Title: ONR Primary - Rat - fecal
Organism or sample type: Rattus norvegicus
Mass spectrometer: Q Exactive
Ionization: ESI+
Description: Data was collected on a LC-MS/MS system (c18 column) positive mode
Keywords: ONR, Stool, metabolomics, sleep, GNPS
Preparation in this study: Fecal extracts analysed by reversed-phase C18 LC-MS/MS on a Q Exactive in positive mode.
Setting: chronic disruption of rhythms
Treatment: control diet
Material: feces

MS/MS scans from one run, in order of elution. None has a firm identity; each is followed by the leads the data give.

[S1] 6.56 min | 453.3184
115.0367	43	C3H8NaO3+
361.2711	4	C21H38NaO3+
453.3189	100	C24H46NaO6+ precursor
Assignment: Likely formula C24H46O6 ([M+Na]+, ion C24H46NaO6+). Confidence 0.71.

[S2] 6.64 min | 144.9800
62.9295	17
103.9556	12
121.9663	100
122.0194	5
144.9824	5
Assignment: Reads as inorganic or metal-containing ion. Confidence 0.80.

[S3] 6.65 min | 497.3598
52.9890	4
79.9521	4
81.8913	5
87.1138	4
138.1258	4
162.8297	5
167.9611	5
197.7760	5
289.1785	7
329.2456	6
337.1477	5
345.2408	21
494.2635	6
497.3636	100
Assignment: Ion formula probably C30H50NaO4+. A better scan would help confirm this.

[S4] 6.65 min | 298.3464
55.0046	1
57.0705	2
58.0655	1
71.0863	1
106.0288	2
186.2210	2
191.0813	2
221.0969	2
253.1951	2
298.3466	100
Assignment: Ion formula C20H44N+; adduct and structure open.

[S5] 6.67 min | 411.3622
80.9483	6
81.0700	3
95.0857	15	C7H11+
123.1168	4
149.0963	100	C10H13O+
184.9178	3
342.9796	3
343.2226	20
344.2275	3
371.1636	4
Assignment: Tentatively CC(C)=CCCC(C)CCCC(C)=CCCC1(C)CCc2cc(C)c(C)c(C)c2O1 or a related isomer (C29H46O, [M+H]+). Likely class: Prenol lipids. Confidence 0.50.
Chance of each structure for C29H46O [M+H]+: 27% CC(C)=CCCC(C)CCCC(C)=CCCC1(C)CCc2cc(C)c(C)c(C)c2O1 | 13% CC(C)=CCCC(C)=CCCC(C)CCCC1(C)CCc2c(C)cc(C)c(C)c2O1 (in silico) | 60% not listed

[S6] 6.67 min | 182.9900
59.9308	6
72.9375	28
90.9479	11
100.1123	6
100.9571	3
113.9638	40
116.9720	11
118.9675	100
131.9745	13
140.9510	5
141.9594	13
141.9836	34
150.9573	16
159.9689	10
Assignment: Reads as inorganic or metal-containing ion. Confidence 0.80.

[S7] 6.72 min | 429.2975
91.9124	5
115.0368	15	C3H8NaO3+
149.0963	40	C10H13O+
215.2644	3
269.8887	3
301.2629	3
429.2967	100	C25H42NaO4+ precursor
Assignment: Ion formula probably C25H42NaO4+. Confidence 0.67.

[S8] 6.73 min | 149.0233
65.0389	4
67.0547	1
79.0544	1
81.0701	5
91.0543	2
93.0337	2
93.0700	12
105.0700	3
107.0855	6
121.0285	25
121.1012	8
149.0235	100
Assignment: Ion formula C8H5O3+; adduct and structure open.

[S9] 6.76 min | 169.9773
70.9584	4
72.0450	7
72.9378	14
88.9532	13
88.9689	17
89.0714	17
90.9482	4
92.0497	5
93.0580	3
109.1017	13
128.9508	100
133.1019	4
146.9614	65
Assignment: Reads as inorganic or metal-containing ion. Confidence 0.80.

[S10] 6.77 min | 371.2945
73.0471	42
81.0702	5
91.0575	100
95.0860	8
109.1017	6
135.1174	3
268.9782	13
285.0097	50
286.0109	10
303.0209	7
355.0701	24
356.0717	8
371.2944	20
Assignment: Ion formula C25H39O2+; adduct and structure open. A better scan would help confirm this. Some main peaks are unassigned, so the spectrum may be mixed.

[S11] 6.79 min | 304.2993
58.0658	23	C3H8N+
90.9767	47
91.0542	71	C7H7+
91.9115	8
115.9308	5
150.8773	6
212.2376	33	C14H30N+
304.2999	100	C21H38N+ precursor
Assignment: [M]+ of C21H38N; probably Benzododecinium, CCCCCCCCCCCC[N+](C)(C)Cc1ccccc1 or a near isomer. Likely class: Benzene and substituted derivatives. Confidence 0.79.
Chance of each structure for C21H38N [M]+: 79% Benzododecinium, CCCCCCCCCCCC[N+](C)(C)Cc1ccccc1 | 21% not listed

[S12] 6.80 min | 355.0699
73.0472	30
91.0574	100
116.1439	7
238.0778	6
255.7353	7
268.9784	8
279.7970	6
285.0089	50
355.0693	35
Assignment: Reads as siloxane background ion. Confidence 0.95.

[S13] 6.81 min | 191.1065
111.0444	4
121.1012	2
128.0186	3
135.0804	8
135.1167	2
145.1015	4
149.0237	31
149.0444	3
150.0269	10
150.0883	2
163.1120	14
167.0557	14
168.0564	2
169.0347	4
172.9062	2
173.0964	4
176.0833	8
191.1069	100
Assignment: Ion formula probably C12H15O2+. A better scan would help confirm this.

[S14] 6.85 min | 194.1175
58.0656	20	C3H8N+
70.9421	3
71.9522	19
107.0492	3	C7H7O+
111.9685	13
112.9669	7
112.9784	7
129.9791	4
130.9891	8
135.0442	67	C8H7O2+
136.0473	3
148.9772	3
194.1178	100	C11H16NO2+ precursor
Assignment: Likely formula C11H16NO2 ([M]+, ion C11H16NO2+). Confidence 0.81.
Chance of each structure for C11H16NO2 [M]+: 48% (4-carboxyphenyl)methyl-trimethylazanium, C[N+](C)(C)Cc1ccc(C(=O)O)cc1 | 3% (3-carboxyphenyl)methyl-trimethylazanium, C[N+](C)(C)Cc1cccc(C(=O)O)c1 | 49% not listed

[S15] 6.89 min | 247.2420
67.0550	5	C5H7+
78.9632	5
79.0546	9	C6H7+
81.0701	26	C6H9+
93.0700	25	C7H9+
95.0855	34	C7H11+
98.9841	11
107.0858	26	C8H11+
109.1012	27	C8H13+
121.1014	47	C9H13+
124.0870	100
135.1169	31	C10H15+
143.1021	5
149.1328	27	C11H17+
163.1482	11	C12H19+
173.0201	6
191.1796	7	C14H23+
247.2421	77	C18H31+ precursor
Assignment: Ion formula C18H31+; adduct and structure open. Confidence 1.00.
Chance of each structure: 16% octadeca-7,9,12-trien-6-ol, CCCCCC=CCC=CC=CC(O)CCCCC as [M+H-H2O]+ | 8% octadeca-9,12,15-trien-8-ol, CCC=CCC=CCC=CC(O)CCCCCCC as [M+H-H2O]+ | 6% octadeca-3,6,9,12-tetraene, CCC=CCC=CCC=CCC=CCCCCC as [M+H]+ | 70% not listed

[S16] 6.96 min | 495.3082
57.0340	6	C3H5O+
67.0547	4
81.0702	9	C6H9+
83.0858	7	C6H11+
95.0856	10	C7H11+
97.1012	7	C7H13+
98.9843	52	H4O4P+
109.1011	6	C8H13+
155.0105	100	C3H8O5P+
173.0213	22	C3H10O6P+
229.0475	14	C6H14O7P+
Assignment: Likely formula C24H47O8P ([M+H]+, ion C24H48O8P+). Likely class: Glycerophospholipids. Confidence 0.99.

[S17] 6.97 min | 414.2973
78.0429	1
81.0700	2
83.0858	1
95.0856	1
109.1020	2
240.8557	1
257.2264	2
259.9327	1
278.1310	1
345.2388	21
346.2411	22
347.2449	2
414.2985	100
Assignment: Ion formula C24H41NNaO3+; adduct and structure open. Another ion of the same compound would help confirm this.

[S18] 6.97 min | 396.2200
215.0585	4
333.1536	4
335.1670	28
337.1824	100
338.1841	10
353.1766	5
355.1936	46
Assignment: Tentative formulas, best first: C21H34NO4S+ 0.59. Top candidate: [M+H]+ of C21H33NO4S. Under C21H34NO4S+: fragments: 355.1936 C19H31O4S+, 337.1824 C19H29O3S+, 335.1670 C19H27O3S+. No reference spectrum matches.

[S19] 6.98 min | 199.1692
55.0548	53	C4H7+
57.0705	32	C4H9+
69.0702	100	C5H9+
74.0968	74
81.0701	48	C6H9+
83.0856	84	C6H11+
91.0542	31	C7H7+
93.0699	25	C7H9+
95.0856	24	C7H11+
97.0647	32	C6H9O+
97.1012	70	C7H13+
107.0855	51	C8H11+
111.0806	24	C7H11O+
117.9598	30
121.1012	32	C9H13+
139.1116	25	C9H15O+
163.1484	78	C12H19+
181.1587	31	C12H21O+
Assignment: Tentatively 5-Dodecanolide, CCCCCCCC1CCCC(=O)O1 or a related isomer (C12H22O2, [M+H]+). Confidence 0.68.
Chance of each structure for C12H22O2 [M+H]+: 28% 5-Dodecanolide, CCCCCCCC1CCCC(=O)O1 | 8% gamma-Dodecalactone, CCCCCCCCC1CCC(=O)O1 | 5% 5-heptyl-3-methyloxolan-2-one, CCCCCCCC1CC(C)C(=O)O1 | 5% 7-Hexyloxepan-2-one, CCCCCCC1CCCCC(=O)O1 | 54% not listed

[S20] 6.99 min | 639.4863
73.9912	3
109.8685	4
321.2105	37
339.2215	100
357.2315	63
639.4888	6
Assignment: Tentative formulas, best first: C34H73O6P2+ 0.12. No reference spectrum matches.

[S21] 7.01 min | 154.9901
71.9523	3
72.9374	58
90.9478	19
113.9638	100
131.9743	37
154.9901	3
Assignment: Reads as inorganic or metal-containing ion. Confidence 0.80.

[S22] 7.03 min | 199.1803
74.0968	100	C4H12N+
90.9767	58
91.0544	57	C7H7+
100.0763	26	C5H10NO+
106.0652	5	C7H8N+
115.9651	7
116.9623	11
117.9595	73
134.9729	10
135.9708	17
155.0695	4
158.1538	35	C9H20NO+
199.1806	36	C11H23N2O+ precursor
Assignment: Ion formula probably C11H23N2O+. Confidence 0.61.

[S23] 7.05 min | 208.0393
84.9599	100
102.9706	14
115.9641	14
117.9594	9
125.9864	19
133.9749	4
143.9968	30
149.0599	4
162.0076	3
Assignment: Reads as calcium adduct ion (CaC7H10N3O2+). Confidence 0.80.

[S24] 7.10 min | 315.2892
55.0548	5	C4H7+
57.0340	84	C3H5O+
57.0704	7	C4H9+
69.0703	21	C5H9+
75.0444	100	C3H7O2+
83.0858	12	C6H11+
97.1013	13	C7H13+
111.1176	8	C8H15+
111.9357	7
187.1114	11
269.1917	7
Assignment: Likely the lipid MG O-16:1 (C19H38O3, [M+H]+). Confidence 0.75.

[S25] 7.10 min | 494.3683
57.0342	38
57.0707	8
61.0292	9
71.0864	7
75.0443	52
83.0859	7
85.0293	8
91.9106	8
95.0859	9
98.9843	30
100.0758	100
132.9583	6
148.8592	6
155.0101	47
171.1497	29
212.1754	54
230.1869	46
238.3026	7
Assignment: Low-mass fragments fit 171.1497 C9H19N2O+, 100.0758 C5H10NO+, 95.0859 C7H11+, 83.0859 C6H11+, 75.0443 C3H7O2+. No formula scored well. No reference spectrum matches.
